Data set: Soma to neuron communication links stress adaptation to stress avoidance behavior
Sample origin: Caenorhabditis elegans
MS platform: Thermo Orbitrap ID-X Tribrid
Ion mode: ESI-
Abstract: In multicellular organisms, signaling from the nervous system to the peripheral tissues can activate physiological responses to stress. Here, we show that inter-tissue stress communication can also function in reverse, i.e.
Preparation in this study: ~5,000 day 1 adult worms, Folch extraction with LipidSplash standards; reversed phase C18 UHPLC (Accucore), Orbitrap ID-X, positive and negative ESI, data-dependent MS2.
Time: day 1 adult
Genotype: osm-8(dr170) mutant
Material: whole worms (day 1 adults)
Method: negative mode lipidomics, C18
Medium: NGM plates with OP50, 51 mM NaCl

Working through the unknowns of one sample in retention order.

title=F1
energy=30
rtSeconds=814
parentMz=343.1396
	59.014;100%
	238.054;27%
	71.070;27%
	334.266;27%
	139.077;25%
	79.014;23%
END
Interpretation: The ion is C16H23O8-. A better scan would help confirm this. The spectrum may be mixed.

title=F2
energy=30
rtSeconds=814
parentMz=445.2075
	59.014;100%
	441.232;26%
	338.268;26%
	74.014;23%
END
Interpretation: Ion formula probably C21H33O10-. The spectrum may be mixed.

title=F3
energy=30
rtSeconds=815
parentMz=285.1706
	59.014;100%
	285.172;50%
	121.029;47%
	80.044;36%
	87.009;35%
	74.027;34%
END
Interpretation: Main product ions: 121.029 C7H5O2-, 87.009 C3H3O3-, 59.014 C2H3O2-. Ion formula probably C15H25O5-. The spectrum may be mixed.

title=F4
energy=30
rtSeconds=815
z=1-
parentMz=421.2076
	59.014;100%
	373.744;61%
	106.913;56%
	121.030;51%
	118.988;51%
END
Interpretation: Ion formula probably C19H33O10-. A better scan would help confirm this. Much of the strong signal is not assigned to this ion.

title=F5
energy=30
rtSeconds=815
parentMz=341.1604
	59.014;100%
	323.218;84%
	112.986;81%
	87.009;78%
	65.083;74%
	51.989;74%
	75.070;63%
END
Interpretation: Ion formula probably C17H25O7-. A better scan would help confirm this. Much of the strong signal is not assigned to this ion. The spectrum may be mixed.

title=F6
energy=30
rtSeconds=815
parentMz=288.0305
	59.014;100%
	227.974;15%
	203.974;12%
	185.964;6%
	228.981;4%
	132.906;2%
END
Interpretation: Formula candidates: C11H12Cl2N3O2- 0.61. The first would be C11H13Cl2N3O2 as [M-H]-. Assuming C11H12Cl2N3O2-: fragments: 227.974 C8H4Cl2N3O-, 59.014 C2H3O2-. The spectrum may be mixed.

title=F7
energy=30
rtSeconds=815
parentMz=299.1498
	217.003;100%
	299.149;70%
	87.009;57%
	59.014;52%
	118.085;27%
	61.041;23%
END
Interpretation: Ion formula probably C15H23O6-. A better scan would help confirm this. The spectrum may be mixed.

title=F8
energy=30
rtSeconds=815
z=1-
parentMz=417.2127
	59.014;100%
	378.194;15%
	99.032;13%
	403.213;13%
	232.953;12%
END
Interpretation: The ion is C20H33O9-. A better scan would help confirm this.

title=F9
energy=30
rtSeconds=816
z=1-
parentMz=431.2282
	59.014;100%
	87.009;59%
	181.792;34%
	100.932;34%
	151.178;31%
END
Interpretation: Peaks explained: 87.009 C3H3O3-, 59.014 C2H3O2-. Ion formula probably C21H35O9-. The spectrum may be mixed.

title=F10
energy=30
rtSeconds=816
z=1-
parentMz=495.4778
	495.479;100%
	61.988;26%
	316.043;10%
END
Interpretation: Ion formula probably C32H63O3-. A better scan would help confirm this. The spectrum may be mixed.

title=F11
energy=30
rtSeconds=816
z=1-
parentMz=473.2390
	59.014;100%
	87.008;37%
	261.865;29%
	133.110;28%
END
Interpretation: Ion formula probably C23H37O10-. A better scan would help confirm this. The spectrum may be mixed.

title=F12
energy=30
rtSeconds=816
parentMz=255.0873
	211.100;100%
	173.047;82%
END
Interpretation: The ion is C12H15O6-. A better scan would help confirm this. The spectrum may be mixed.

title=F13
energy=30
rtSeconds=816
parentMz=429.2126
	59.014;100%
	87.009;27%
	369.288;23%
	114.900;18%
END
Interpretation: The ion is C21H33O9-. A better scan would help confirm this. The spectrum may be mixed.

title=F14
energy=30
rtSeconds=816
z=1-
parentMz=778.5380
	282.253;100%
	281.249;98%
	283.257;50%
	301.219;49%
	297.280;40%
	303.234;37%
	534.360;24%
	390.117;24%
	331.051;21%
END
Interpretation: Assigned ions: 297.280 C19H37O2-, 281.249 C18H33O2-. The ion is C44H77NO8P-.

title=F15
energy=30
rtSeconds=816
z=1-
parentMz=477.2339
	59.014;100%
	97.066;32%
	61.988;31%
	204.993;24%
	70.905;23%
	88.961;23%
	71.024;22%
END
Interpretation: The ion is C22H37O11-. A better scan would help confirm this. The spectrum may be mixed.

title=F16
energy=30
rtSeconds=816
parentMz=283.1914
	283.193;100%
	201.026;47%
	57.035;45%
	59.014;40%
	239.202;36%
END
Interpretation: Mass differences fit CO2 to 239.202. The ion is C16H27O4-. A better scan would help confirm this. The spectrum may be mixed.

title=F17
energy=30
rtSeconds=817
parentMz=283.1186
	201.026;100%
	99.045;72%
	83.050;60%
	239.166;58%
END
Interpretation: Ion formula probably C14H19O6-. A better scan would help confirm this. The spectrum may be mixed.

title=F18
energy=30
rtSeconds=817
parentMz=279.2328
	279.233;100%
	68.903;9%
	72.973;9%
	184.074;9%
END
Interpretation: Ion formula probably C18H31O2-. May be an in-source fragment.

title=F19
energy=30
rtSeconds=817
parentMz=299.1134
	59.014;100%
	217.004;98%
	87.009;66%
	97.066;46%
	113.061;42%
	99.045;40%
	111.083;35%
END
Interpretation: The ion is C14H19O7-. A better scan would help confirm this. The spectrum may be mixed.

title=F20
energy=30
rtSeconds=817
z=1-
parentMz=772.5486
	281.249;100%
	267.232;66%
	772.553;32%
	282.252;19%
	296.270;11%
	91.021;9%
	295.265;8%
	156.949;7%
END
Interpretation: Peaks explained: 295.265 C19H35O2-, 281.249 C18H33O2-, 267.232 C17H31O2-. Ion formula probably C42H79NO9P-.

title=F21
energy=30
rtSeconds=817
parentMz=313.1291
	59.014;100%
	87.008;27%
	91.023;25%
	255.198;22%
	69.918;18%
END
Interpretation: Fragment formulas: 87.008 C3H3O3-, 59.014 C2H3O2-. Ion formula probably C15H21O7-. The spectrum may be mixed.

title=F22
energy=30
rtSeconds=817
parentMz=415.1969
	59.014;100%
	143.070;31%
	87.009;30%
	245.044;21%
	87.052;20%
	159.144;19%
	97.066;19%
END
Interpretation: Main product ions: 143.070 C7H11O3-, 97.066 C6H9O-, 87.009 C3H3O3-, 59.014 C2H3O2-. Ion formula probably C20H31O9-. The spectrum may be mixed.

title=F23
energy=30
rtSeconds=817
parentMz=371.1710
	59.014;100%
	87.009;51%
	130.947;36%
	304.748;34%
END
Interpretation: Fragments: 87.009 C3H3O3-, 59.014 C2H3O2-. Ion formula probably C18H27O8-. The spectrum may be mixed.

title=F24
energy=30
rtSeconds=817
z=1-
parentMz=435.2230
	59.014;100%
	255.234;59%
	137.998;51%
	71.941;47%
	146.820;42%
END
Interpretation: Ion formula probably C20H35O10-.

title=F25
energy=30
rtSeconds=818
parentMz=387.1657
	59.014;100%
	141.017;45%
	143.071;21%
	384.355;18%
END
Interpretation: Main product ions: 143.071 C7H11O3-, 59.014 C2H3O2-. Ion formula probably C18H27O9-. The spectrum may be mixed.

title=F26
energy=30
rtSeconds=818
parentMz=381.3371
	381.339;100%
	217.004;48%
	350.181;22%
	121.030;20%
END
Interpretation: Ion formula probably C24H45O3-. A better scan would help confirm this. The spectrum may be mixed.

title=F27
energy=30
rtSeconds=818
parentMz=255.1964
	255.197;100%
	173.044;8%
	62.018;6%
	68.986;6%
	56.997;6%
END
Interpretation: Ion formula probably C15H27O3-. The spectrum may be mixed.

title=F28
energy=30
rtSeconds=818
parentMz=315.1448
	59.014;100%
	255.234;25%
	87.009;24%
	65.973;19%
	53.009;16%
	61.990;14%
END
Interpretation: The ion is C15H23O7-. A better scan would help confirm this.

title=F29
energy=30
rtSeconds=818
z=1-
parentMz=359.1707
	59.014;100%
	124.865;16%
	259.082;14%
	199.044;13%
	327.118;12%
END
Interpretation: Fragments: 259.082 C11H15O7-, 59.014 C2H3O2-. Ion formula probably C17H27O8-.

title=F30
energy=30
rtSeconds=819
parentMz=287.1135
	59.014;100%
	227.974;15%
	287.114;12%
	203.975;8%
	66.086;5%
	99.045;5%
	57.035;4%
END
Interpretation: Peaks explained: 99.045 C5H7O2-, 59.014 C2H3O2-, 57.035 C3H5O-. Ion formula probably C13H19O7-. The spectrum may be mixed.
